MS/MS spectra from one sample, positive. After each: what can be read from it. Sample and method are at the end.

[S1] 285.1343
82.0519   44
83.0608   73 (C4H7N2+)
84.0447   27 (C4H6NO+)
84.0806   29 (C5H10N+)
93.0424   29
110.0711   553 (C5H8N3+)
111.0758   26
116.0696   34 (C5H10NO2+)
120.0797   171 (C8H10N+)
128.1078   36
139.0876   30
166.0612   38 (C7H8N3O2+)
212.1164   120 (C13H14N3+ loss of C2H3NO2)
213.1169   33
253.1620   30
257.1358   144
268.1083   27 (C15H14N3O2+ loss of NH3)
285.1342   1000 (precursor)
Which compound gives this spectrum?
Tentatively CYCLO(-HIS-PHE), O=C1NC(Cc2cnc[nH]2)C(=O)NC1Cc1ccccc1 or a related isomer (C15H16N4O2, [M+H]+). Class: Carboxylic acids and derivatives. RT = 47 s.
Structure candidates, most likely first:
67% CYCLO(-HIS-PHE), O=C1NC(Cc2cnc[nH]2)C(=O)NC1Cc1ccccc1 as [M+H]+
9% Phe-his, NC(Cc1ccccc1)C(=O)NC(Cc1cnc[nH]1)C(=O)O as [M+H-H2O]+
24% not listed

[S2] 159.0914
80.0468   32
91.0526   36
105.0717   32
115.0518   176
117.0593   54
118.0606   46
125.0007   40
130.0637   176 (C9H8N+ loss of CH3N)
130.9521   30
131.0447   35
132.0797   729 (C9H10N+ loss of HCN)
133.0825   33
140.0479   43
142.0673   57
143.0720   59
152.9959   27
157.0752   27
159.0908   1000 (precursor)
What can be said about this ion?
The ion is C10H11N2+. This scan alone may not settle the call. RT = 51 s.
Structure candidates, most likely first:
17% 1,2,3,4-tetrahydropyrrolo[2,3-b]indole, c1ccc2c3c([nH]c2c1)NCC3 as [M+H]+
3% 2-amino-1-(1H-indol-3-yl)ethanol, NCC(O)c1c[nH]c2ccccc12 as [M+H-H2O]+
80% not listed

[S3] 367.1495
110.0684   310
111.0758   232
116.0697   290 (C5H10NO2+)
118.0655   452 (C8H8N+)
130.0661   365
144.0780   275
146.0606   441 (C9H8NO+)
188.0687   449 (C11H10NO2+)
218.0688   180 (C11H10N2O3+•)
223.1528   275
229.1003   562
229.1547   171
247.1096   183
251.1483   1000
252.1513   174
276.1218   244 (C15H18NO4+ loss of C2H5NO3)
332.1097   302 (C17H18NO6+ loss of H2O + NH3)
349.1364   774 (C17H21N2O6+ loss of H2O)
Annotation?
The ion is C17H23N2O7+. RT = 51 s

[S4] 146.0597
91.0540   41 (C7H7+ loss of C2HNO)
118.0648   597 (C8H8N+ loss of CO)
119.0685   70
134.0582   18
146.0594   1000 (precursor)
Identity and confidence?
The ion is C9H8NO+. This scan alone may not settle the call. RT = 52 s

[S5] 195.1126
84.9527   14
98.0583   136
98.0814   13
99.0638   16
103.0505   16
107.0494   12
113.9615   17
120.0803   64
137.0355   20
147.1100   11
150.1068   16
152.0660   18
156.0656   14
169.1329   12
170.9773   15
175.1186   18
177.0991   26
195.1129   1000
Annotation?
Ion formula probably C10H15N2O2+. RT = 53 s

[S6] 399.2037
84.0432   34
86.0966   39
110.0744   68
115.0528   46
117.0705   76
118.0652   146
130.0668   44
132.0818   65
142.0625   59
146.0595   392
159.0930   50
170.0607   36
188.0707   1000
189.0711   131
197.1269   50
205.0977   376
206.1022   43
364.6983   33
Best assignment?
Small ions: 118.0652 C8H8N+, 117.0705 C9H9+. No confident formula. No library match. RT = 53 s

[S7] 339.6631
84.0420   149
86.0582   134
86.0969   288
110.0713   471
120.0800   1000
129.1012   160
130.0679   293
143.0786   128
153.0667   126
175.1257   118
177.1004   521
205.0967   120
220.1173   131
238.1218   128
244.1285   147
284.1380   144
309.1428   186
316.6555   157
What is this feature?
Small ions: 120.0800 C8H10N+, 86.0969 C5H12N+. Possible markers: 120.0800 (phenylalanine immonium), 86.0969 (leucine or isoleucine immonium). No confident formula. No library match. RT = 54 s

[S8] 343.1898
86.0941   37
125.0695   67
130.0634   233
131.0668   38
136.0755   214 (C8H10NO+)
155.0802   230 (C7H11N2O2+)
187.1009   32
212.1013   39 (C7H12N6O2+•)
217.0889   32
229.1555   116 (C14H19N3+•)
260.1363   43 (C12H16N6O+•)
261.1240   36
267.1267   52
284.1386   158 (C16H18N3O2+ loss of CH5N3)
309.1443   73 (C16H17N6O+ loss of CH6O)
325.1860   60
326.1687   164
343.1881   1000 (precursor)
What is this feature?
Ion C17H23N6O2+, likely [M+H]+ of C17H22N6O2; structure open. This scan alone may not settle the call. RT = 55 s.
Structure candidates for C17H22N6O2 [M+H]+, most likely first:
44% NC(N)=NCCCC1NC(=O)C(Cc2c[nH]c3ccccc23)NC1=O
56% not listed

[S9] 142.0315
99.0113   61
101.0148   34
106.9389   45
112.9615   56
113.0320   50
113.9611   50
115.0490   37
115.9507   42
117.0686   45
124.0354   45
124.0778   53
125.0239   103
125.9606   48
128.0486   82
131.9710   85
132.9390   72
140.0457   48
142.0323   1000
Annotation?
Ion formula probably C6H8NOS+. This scan alone may not settle the call. RT = 55 s

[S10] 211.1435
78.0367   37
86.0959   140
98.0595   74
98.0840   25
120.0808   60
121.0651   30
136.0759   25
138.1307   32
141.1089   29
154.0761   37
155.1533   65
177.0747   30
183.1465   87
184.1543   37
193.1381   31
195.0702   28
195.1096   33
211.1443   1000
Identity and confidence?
Tentatively Cyclo(proline-leucine), CC(C)CC1NC(=O)C2CCCN2C1=O or a related isomer (C11H18N2O2, [M+H]+). RT = 56 s

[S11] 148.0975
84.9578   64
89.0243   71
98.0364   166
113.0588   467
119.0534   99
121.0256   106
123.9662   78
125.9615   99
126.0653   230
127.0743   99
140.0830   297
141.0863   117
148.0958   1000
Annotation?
Ion formula probably C6H14NO3+. This scan alone may not settle the call. RT = 57 s

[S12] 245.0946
84.0800   47 (C5H10N+)
86.0546   48
110.0738   30
112.0883   47
120.0817   48 (C8H10N+)
121.0794   37
141.0654   163 (C6H9N2O2+)
142.0699   30
154.0723   30
187.0069   54
197.0912   1000 (C9H13N2O3+ loss of CH4S)
198.0946   116
217.1452   42
223.0830   39
234.1549   39
Which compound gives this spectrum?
Tentatively CSCCC1NC(=O)C2CC(O)CN2C1=O or a related isomer (C10H16N2O3S, [M+H]+). RT = 57 s.
Structure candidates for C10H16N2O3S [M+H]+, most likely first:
57% CSCCC1NC(=O)C2CC(O)CN2C1=O
43% not listed

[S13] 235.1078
93.0606   94
103.0552   80
105.0699   119 (C8H9+)
119.0789   91
120.0811   795 (C8H10N+)
121.0814   119
144.0793   80 (C10H10N+ loss of C2H5NO3)
146.0591   102 (C9H8NO+ loss of C3H7NO2)
148.1049   88
160.0804   119
165.1036   80
190.1113   108
206.7806   82
207.1107   423 (C11H15N2O2+ loss of CO)
208.1160   122
222.1446   80
223.1598   80
235.1081   1000 (precursor)
What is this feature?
Ion C12H15N2O3+, likely [M+H]+ of C12H14N2O3; structure open. Class: Carboxylic acids and derivatives. RT = 61 s

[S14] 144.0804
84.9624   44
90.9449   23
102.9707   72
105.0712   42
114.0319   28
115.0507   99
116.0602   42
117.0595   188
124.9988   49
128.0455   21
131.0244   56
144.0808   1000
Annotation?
The ion is C10H10N+. RT = 63 s

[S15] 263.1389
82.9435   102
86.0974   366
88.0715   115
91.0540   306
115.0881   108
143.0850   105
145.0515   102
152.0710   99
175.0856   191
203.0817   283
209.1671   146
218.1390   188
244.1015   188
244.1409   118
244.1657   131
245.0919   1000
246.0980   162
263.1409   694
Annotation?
Small ions: 152.0710 C8H10NO2+, 143.0850 C11H11+, 91.0540 C7H7+, 86.0974 C5H12N+. Possible markers: 91.0540 (benzyl or tropylium), 86.0974 (leucine or isoleucine immonium). No confident formula. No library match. RT = 64 s

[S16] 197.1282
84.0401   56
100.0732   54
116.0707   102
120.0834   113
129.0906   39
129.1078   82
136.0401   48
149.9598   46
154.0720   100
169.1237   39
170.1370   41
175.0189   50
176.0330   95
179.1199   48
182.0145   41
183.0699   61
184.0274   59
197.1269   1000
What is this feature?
Ion formula probably C10H17N2O2+. RT = 68 s

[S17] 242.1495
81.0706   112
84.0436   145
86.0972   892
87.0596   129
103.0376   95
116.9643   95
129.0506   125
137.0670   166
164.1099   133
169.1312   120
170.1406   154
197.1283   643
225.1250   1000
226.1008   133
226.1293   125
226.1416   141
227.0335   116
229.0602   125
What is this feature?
Ion C11H20N3O3+, likely [M+H]+ of C11H19N3O3; structure open. RT = 68 s

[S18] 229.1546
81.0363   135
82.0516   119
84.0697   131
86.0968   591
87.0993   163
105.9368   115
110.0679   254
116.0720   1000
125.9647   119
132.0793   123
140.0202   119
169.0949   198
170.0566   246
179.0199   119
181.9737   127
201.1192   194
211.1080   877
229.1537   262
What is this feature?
Ion formula probably C11H21N2O3+. Much of the strong signal is not assigned to this ion. RT = 68 s

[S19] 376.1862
86.0942   156
116.0701   370 (C5H10NO2+)
136.0736   276
137.0796   69
156.0738   67
171.1105   87
233.1284   1000 (C13H17N2O2+)
234.1322   159
237.0843   100
251.0726   74
261.1235   541 (C14H17N2O3+)
262.1263   189
279.1374   161 (C17H17N3O+•)
284.7638   76
309.1551   74
334.1511   67
368.6825   91
376.1913   350
Identity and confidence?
Tentatively Pro-Tyr-Pro, O=C(NC(Cc1ccc(O)cc1)C(=O)N1CCCC1C(=O)O)C1CCCN1 or a related isomer (C19H25N3O5, [M+H]+). RT = 71 s.
Structure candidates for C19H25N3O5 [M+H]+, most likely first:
68% Pro-Tyr-Pro, O=C(NC(Cc1ccc(O)cc1)C(=O)N1CCCC1C(=O)O)C1CCCN1
32% not listed

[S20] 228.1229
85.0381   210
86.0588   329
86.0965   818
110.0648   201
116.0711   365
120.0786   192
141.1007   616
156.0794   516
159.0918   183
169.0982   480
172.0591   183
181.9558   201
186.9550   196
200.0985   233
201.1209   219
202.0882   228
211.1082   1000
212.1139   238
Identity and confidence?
Ion formula probably C11H18NO4+. RT = 72 s

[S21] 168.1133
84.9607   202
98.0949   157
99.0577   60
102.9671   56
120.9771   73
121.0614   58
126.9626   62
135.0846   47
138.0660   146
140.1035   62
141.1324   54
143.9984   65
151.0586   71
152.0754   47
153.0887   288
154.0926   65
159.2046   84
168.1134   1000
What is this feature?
Ion formula probably C8H14N3O+. RT = 73 s

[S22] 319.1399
80.0502   65 (C5H6N+)
110.0712   165 (C5H8N3+)
122.0605   1000 (C7H8NO+)
156.0761   206 (C6H10N3O2+)
160.0838   68
164.0694   283 (C9H10NO2+)
165.0690   59 (C13H9+)
172.0865   217 (C10H10N3+)
214.0958   87 (C12H12N3O+)
215.1346   65
231.1241   298 (C12H15N4O+ loss of C3H4O3)
232.1268   78
259.1145   96
263.1566   57
273.1331   235 (C14H17N4O2+ loss of CH2O2)
277.1285   658 (C13H17N4O3+ loss of C2H2O)
278.1316   106
319.1384   735 (precursor)
Which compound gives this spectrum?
Ion C15H19N4O4+, likely [M+H]+ of C15H18N4O4; structure open. Class: Carboxylic acids and derivatives. RT = 74 s.
Structure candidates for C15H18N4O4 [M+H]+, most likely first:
17% CC(=O)c1cccn1CCC(=O)NC(Cc1cnc[nH]1)C(=O)O (in silico)
83% not listed

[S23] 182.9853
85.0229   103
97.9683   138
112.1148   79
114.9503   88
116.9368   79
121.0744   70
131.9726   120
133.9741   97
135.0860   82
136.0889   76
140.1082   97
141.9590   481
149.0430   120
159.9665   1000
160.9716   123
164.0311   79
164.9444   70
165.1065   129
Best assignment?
Reads as inorganic or metal-containing ion. This scan alone may not settle the call. RT = 77 s

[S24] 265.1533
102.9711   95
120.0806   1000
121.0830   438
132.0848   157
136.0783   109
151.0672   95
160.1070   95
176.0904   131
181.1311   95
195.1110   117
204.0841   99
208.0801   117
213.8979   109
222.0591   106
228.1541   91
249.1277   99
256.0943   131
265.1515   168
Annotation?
Tentatively Phenylalanylvaline, CC(C)C(NC(=O)C(N)Cc1ccccc1)C(=O)O or a related isomer (C14H20N2O3, [M+H]+). RT = 78 s

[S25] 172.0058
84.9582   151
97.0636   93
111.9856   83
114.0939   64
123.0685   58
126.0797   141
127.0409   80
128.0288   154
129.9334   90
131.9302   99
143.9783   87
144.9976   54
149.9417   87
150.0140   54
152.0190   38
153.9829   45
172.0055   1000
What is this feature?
Ion formula probably C6H6NO3S+. This scan alone may not settle the call. RT = 80 s

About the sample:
Study organism: Homo sapiens
Instrument: maXis
Study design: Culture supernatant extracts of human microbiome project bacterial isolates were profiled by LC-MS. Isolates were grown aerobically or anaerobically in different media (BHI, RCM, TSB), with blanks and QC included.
Material: culture supernatant
Setting: anaerobic
Extract: SPE, 100% methanol elution
Method: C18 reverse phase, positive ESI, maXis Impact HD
Medium: reinforced clostridial medium
Strain: Prevotella veroralis F0319
Data set: HMP cultures full set
